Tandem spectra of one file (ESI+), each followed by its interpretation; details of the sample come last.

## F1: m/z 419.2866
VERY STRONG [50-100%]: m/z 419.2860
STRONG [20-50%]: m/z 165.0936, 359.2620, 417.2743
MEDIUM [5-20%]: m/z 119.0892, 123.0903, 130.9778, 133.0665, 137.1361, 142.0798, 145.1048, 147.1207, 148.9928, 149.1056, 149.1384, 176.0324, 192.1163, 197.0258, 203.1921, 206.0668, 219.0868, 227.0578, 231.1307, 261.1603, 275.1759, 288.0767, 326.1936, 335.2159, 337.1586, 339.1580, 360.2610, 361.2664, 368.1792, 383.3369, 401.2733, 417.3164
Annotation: Neutral losses: H2O to 401.2733. Fragments with one fitting formula: 149.1384 C5H17N4O+. No formula scored well. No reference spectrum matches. It comes off at 9.4 min.

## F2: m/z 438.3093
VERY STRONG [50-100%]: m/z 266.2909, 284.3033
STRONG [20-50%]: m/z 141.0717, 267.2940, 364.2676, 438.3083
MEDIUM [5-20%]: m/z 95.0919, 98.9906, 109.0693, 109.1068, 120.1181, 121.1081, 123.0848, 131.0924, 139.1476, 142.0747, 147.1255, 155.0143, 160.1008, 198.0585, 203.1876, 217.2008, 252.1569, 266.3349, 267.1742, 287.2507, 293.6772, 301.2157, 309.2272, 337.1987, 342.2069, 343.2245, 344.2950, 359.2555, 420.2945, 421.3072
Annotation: Fragments with one fitting formula: 147.1255 C5H15N4O+, 139.1476 C10H19+. No formula scored well. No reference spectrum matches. It comes off at 9.4 min.

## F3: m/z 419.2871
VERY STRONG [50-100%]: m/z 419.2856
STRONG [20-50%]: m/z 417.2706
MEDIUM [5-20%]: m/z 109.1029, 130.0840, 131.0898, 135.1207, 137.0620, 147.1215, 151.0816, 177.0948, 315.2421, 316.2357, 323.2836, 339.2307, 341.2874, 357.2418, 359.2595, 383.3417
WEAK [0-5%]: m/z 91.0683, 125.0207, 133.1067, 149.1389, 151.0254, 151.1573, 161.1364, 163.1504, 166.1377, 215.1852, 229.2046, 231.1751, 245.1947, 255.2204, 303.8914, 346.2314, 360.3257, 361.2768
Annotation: Fragments with one fitting formula: 149.1389 C5H17N4O+, 109.1029 C8H13+. No formula scored well. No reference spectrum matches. It comes off at 9.8 min.

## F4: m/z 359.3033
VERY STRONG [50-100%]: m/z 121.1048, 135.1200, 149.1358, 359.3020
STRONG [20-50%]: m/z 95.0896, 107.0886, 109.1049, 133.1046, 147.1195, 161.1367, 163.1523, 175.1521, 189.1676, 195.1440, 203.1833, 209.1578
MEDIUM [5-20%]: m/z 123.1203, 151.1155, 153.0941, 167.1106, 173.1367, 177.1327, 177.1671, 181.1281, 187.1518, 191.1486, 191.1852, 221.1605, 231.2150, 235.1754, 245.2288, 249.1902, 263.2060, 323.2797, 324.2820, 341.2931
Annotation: Neutral losses: H2O to 341.2931, 2 H2O to 323.2797. No formula scored well. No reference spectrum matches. It comes off at 9.8 min.

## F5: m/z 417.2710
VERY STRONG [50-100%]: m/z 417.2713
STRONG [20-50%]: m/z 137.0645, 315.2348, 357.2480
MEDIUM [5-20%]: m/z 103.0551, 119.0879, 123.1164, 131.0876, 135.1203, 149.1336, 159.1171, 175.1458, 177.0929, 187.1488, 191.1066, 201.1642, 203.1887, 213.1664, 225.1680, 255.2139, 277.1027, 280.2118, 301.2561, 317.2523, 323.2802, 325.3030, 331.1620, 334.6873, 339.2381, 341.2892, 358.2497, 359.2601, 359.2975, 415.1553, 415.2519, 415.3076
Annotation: Neutral losses: C2H4O2 to 357.2480. Fragments with one fitting formula: 149.1336 C11H17+. No formula scored well. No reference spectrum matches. It comes off at 9.9 min.

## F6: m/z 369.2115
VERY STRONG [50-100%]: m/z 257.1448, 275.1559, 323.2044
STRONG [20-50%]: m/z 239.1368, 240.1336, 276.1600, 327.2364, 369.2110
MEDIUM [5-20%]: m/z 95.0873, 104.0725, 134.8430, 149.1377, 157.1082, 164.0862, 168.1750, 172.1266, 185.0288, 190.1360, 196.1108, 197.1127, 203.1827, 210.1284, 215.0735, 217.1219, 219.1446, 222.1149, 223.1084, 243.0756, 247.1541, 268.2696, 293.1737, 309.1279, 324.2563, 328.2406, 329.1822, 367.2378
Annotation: Neutral losses: CH2O2 to 323.2044. Fragments with one fitting formula: 168.1750 C11H22N+, 104.0725 C4H10NO2+, 95.0873 C7H11+. No formula scored well. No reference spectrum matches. It comes off at 10.1 min.

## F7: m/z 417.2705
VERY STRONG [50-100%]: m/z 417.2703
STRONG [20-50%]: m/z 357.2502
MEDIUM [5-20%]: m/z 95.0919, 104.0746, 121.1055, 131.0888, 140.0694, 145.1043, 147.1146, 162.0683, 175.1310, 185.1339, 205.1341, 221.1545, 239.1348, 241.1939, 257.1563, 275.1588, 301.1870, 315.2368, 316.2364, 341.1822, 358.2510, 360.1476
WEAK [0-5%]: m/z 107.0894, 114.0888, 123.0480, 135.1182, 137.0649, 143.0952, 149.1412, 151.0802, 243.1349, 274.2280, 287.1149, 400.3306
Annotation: Neutral losses: C2H4O2 to 357.2502. Fragments with one fitting formula: 149.1412 C5H17N4O+, 135.1182 C10H15+. No formula scored well. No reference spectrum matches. It comes off at 10.1 min.

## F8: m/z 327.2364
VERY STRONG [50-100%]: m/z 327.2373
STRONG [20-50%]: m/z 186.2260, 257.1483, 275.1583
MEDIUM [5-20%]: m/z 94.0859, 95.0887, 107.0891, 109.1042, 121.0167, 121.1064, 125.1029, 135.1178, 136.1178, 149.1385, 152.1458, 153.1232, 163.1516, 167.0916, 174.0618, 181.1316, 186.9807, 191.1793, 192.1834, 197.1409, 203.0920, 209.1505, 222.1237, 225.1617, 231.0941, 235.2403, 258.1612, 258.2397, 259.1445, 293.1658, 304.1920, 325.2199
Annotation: Fragments with one fitting formula: 149.1385 C5H17N4O+, 135.1178 C10H15+. No formula scored well. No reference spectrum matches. It comes off at 10.2 min.

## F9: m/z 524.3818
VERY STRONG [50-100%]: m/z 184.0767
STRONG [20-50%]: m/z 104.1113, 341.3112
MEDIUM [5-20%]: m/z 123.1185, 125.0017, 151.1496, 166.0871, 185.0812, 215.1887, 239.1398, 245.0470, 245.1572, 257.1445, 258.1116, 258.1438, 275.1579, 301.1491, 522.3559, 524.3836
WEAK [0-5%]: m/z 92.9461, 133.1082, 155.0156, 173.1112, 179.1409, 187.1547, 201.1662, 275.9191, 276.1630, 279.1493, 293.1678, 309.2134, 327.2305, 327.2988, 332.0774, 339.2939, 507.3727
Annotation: Fragments with one fitting formula: 151.1496 C11H19+, 123.1185 C9H15+. No formula scored well. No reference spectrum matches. It comes off at 10.2 min.

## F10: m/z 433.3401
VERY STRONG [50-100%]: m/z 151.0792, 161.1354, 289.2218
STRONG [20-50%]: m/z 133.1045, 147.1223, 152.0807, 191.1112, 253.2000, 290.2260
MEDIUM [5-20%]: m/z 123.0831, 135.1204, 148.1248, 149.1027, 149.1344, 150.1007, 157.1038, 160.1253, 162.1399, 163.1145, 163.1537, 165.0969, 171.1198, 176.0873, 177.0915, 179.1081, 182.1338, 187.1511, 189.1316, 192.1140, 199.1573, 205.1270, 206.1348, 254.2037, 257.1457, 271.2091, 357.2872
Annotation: Fragments with one fitting formula: 163.1537 C6H19N4O+, 149.1344 C11H17+. No formula scored well. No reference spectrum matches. It comes off at 10.3 min.

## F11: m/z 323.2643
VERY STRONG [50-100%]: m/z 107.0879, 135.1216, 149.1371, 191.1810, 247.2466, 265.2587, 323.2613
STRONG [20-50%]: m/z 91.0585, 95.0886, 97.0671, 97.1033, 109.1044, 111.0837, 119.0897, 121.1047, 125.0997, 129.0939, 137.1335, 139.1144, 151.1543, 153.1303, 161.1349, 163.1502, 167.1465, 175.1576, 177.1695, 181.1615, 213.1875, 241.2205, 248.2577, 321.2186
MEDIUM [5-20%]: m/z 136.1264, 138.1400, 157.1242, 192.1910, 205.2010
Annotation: No formula scored well. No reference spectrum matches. It comes off at 10.3 min.

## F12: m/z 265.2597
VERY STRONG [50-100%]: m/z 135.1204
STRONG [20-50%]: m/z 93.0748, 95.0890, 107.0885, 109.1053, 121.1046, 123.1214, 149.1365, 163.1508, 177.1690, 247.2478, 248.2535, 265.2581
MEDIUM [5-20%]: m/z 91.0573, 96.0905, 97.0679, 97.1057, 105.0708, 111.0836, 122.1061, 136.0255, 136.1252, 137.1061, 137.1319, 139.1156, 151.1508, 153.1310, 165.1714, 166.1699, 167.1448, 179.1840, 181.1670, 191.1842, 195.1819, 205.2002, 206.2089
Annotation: Neutral losses: H2O to 247.2478. No formula scored well. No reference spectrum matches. It comes off at 10.3 min.

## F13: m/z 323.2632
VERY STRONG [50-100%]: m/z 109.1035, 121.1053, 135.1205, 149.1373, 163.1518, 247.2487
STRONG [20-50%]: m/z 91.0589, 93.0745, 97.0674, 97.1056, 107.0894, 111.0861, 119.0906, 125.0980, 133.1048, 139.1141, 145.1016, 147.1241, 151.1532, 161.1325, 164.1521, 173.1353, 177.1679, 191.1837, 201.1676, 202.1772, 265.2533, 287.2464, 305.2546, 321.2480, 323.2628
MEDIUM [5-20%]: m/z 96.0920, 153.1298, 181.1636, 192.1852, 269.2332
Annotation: Neutral losses: H2O to 305.2546, 3 H2O to 269.2332. Fragments with one fitting formula: 147.1241 C5H15N4O+, 125.0980 C8H13O+. No formula scored well. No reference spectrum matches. It comes off at 10.5 min.

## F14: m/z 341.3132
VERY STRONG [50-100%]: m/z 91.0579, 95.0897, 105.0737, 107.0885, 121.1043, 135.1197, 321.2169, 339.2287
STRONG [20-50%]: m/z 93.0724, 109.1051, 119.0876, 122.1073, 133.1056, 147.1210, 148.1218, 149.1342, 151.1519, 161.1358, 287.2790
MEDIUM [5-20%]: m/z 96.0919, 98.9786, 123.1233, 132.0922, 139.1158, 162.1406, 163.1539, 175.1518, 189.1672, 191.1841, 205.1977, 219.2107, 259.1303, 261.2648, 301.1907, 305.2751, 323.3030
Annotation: Neutral losses: H2O to 323.3030. No formula scored well. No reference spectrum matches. It comes off at 10.6 min.

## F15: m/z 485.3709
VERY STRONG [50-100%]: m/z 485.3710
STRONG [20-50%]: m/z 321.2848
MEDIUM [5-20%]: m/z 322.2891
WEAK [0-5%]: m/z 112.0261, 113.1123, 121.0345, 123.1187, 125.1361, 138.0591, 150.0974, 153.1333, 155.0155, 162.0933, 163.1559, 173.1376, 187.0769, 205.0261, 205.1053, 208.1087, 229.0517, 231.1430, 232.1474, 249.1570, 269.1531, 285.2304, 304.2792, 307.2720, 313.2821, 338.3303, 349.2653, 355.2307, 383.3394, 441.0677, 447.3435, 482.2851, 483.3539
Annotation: Fragments with one fitting formula: 163.1559 C6H19N4O+, 123.1187 C9H15+. No formula scored well. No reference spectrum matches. It comes off at 10.6 min.

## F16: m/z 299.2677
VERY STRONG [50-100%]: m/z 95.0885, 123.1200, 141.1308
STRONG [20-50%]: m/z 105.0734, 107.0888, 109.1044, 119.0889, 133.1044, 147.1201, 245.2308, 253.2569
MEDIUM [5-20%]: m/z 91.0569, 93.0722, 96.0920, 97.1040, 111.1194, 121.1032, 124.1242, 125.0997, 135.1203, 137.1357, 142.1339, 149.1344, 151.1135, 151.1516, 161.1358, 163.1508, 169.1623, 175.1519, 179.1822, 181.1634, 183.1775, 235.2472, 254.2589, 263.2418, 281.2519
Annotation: No formula scored well. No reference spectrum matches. It comes off at 10.7 min.

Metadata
Source: Homo sapiens
Acquired on: maXis
Study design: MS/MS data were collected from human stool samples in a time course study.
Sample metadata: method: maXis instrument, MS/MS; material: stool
Project: Human Stool Study from Human Stool
Tags: Human, Time Course, Stool
MassIVE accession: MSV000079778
